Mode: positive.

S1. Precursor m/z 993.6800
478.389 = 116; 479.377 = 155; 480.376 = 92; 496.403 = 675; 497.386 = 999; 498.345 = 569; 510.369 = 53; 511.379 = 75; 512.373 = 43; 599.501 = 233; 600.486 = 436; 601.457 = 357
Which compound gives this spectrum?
Best ion formula, uncertain: C48H101N2O14P2+. What was isolated is the M+2 isotope of that ion. RT 455 s.

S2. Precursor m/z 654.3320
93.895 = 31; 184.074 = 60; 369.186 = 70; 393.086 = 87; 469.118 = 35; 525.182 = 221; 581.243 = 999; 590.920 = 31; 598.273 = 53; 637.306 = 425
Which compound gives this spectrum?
Best ion formula, uncertain: C33H54NO8P2+. RT 475 s.
Chance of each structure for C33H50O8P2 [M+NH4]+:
CC(C)(C)c1ccc(OP2(=O)OCC3(CO2)COP(=O)(Oc2ccc(C(C)(C)C)cc2C(C)(C)C)OC3)c(C(C)(C)C)c1 0.33
not listed 0.67
Assigned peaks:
637.306 C33H51O8P2+
581.243 C29H43O8P2+
525.182 C25H35O8P2+
393.086 C15H23O8P2+
184.074 C5H15NO4P+

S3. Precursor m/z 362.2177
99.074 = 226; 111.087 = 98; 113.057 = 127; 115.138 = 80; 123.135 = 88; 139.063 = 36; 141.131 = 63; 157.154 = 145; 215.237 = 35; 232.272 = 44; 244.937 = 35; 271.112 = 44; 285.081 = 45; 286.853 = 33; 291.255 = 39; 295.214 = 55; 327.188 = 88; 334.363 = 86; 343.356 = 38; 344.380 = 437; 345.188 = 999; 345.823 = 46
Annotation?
Ion formula C17H32NO7+; adduct and structure open. A better scan would help confirm this. RT 446 s.

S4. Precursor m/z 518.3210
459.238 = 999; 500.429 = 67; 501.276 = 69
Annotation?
Ion formula C24H50NNaO7P+; adduct and structure open. A better scan would help confirm this. RT 447 s.

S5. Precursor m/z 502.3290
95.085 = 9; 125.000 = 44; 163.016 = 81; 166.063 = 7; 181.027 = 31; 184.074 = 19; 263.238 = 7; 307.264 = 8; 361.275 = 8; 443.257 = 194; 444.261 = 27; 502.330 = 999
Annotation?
Best ion formula, uncertain: C26H49NO6P+. RT 413 s.
Assigned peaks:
502.330 C26H49NO6P+ (precursor)
443.257 C23H40O6P+
361.275 C23H37O3+
307.264 C20H35O2+
184.074 C5H15NO4P+
181.027 C5H10O5P+
163.016 C5H8O4P+
125.000 C2H6O4P+
95.085 C7H11+

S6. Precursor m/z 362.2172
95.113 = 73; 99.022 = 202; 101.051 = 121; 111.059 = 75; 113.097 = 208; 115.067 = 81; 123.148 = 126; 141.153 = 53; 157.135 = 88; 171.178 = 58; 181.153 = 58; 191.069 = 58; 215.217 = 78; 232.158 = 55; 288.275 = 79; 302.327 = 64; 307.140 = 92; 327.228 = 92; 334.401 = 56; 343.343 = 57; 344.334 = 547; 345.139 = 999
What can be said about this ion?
Ion formula C17H32NO7+; adduct and structure open. A better scan would help confirm this. RT 420 s.

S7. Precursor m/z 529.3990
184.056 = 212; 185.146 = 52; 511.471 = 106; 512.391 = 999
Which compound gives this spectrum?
Best ion formula, uncertain: C32H53N2O4+. A better scan would help confirm this. Some main peaks are unassigned, so the spectrum may be mixed. RT 472 s.

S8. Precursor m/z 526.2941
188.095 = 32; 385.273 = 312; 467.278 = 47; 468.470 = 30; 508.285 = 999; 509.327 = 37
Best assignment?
Tentatively Almonertinib, C=CC(=O)Nc1cc(Nc2nccc(-c3cn(C4CC4)c4ccccc34)n2)c(OC)cc1N(C)CCN(C)C or a related isomer (C30H35N7O2, [M+H]+). A better scan would help confirm this. RT 405 s.
Chance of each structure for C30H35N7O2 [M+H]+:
Almonertinib, C=CC(=O)Nc1cc(Nc2nccc(-c3cn(C4CC4)c4ccccc34)n2)c(OC)cc1N(C)CCN(C)C 0.18
not listed 0.82
Assigned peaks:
508.285 C30H34N7O+

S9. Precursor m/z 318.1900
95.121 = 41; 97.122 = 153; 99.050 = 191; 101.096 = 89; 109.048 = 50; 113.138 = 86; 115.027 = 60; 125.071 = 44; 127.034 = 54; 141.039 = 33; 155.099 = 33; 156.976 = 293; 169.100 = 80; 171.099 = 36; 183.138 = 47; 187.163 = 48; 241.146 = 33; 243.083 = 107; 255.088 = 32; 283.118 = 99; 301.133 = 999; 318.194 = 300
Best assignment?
Ion formula C15H28NO6+; adduct and structure open. A better scan would help confirm this. Some main peaks are unassigned, so the spectrum may be mixed. RT 447 s.

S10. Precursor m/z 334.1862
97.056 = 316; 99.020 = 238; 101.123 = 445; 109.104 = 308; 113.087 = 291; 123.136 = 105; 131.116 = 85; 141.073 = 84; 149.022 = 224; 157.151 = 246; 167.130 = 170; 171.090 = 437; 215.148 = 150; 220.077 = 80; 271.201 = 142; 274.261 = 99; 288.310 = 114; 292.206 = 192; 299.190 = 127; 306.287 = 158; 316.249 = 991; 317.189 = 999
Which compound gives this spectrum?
Ion formula C15H28NO7+; adduct and structure open. A better scan would help confirm this. RT 432 s.

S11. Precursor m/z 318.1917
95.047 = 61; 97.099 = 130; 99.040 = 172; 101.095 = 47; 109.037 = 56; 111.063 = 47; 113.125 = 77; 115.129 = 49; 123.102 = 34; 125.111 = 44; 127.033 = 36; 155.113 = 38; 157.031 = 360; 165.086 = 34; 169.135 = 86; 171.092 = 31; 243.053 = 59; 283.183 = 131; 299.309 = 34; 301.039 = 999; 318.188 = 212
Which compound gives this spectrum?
Ion formula C15H28NO6+; adduct and structure open. A better scan would help confirm this. Some main peaks are unassigned, so the spectrum may be mixed. RT 426 s.

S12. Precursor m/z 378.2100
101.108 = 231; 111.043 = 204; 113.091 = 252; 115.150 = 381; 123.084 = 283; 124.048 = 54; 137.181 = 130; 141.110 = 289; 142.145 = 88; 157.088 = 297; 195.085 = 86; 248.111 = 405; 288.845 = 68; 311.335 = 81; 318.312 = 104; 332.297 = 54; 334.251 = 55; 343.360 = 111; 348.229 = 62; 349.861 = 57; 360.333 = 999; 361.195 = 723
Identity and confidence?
Best ion formula, uncertain: C17H32NO8+. A better scan would help confirm this. RT 418 s.

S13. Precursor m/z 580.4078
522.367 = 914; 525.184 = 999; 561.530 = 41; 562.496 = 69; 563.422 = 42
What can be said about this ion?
Best ion formula, uncertain: C28H59N3O7P+. A better scan would help confirm this. RT 472 s.

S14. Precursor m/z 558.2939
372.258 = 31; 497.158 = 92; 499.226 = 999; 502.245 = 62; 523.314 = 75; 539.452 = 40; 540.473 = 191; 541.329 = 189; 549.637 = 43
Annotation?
Best ion formula, uncertain: C26H50KNO7P+. This ion alone may not settle the call. RT 420 s.

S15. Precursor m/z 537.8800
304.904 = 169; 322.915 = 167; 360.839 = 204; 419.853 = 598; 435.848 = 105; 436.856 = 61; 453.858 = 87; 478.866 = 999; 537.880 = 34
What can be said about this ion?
Likely inorganic or metal-containing ion. RT 444 s.

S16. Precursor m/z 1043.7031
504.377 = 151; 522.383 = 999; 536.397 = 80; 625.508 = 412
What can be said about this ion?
Ion formula C52H105N2O14P2+; adduct and structure open. A better scan would help confirm this. Some main peaks are unassigned, so the spectrum may be mixed. RT 470 s.

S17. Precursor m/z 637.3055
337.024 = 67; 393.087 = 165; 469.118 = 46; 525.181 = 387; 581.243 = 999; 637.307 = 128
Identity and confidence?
Best ion formula, uncertain: C33H51O8P2+. This ion alone may not settle the call. RT 475 s.
Assigned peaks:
637.307 C33H51O8P2+ (precursor)
581.243 C29H43O8P2+
525.181 C25H35O8P2+
469.118 C21H27O8P2+
393.087 C15H23O8P2+

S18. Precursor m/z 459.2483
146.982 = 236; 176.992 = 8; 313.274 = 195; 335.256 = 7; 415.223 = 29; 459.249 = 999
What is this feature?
Tentatively C=COP(=O)(O)OCC(O)COC(=O)CCCCCCCCCCCCCCC or a related isomer (C21H41O7P, [M+Na]+). Likely class: Glycerophospholipids. RT 454 s.
Chance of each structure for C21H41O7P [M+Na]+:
C=COP(=O)(O)OCC(O)COC(=O)CCCCCCCCCCCCCCC 0.25
CCCCCCCCCCCCCCCC(=O)OCC(O)COP1(=O)OCCO1 (in silico) 0.10
not listed 0.65
Assigned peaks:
459.249 C21H41NaO7P+ (precursor)
313.274 C19H37O3+
146.982 C2H5NaO4P+

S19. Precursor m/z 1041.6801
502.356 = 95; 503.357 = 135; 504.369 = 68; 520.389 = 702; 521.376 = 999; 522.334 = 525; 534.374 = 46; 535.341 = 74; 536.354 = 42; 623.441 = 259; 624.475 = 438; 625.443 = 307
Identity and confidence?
Best ion formula, uncertain: C52H101N2O14P2+. What was isolated is the M+2 isotope of that ion. RT 415 s.

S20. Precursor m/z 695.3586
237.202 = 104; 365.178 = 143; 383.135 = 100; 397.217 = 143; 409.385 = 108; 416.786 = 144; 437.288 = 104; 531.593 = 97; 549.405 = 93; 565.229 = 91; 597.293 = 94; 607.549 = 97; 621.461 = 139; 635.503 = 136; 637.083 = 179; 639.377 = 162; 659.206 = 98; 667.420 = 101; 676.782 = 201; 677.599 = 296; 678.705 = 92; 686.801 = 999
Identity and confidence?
Best ion formula, uncertain: C35H57N2O8P2+. This ion alone may not settle the call. RT 477 s.

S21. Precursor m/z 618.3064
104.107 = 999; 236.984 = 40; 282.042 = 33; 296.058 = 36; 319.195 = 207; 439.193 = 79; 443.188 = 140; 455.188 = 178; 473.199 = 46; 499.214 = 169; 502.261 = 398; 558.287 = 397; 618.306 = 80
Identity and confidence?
Losses from the precursor: C2H4O2 to 558.287. Fragments with one fitting formula: 104.107 C5H14NO+. No confident formula. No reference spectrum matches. RT 420 s.

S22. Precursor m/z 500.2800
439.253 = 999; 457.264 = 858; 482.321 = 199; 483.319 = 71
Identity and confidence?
Formula candidates: C32H38NO4+, score 0.30. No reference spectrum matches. RT 427 s.

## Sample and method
MS platform: LTQ Velos ETD
Method: LC-MS/MS lipidomics positive mode
Run type: pooled QC
Study: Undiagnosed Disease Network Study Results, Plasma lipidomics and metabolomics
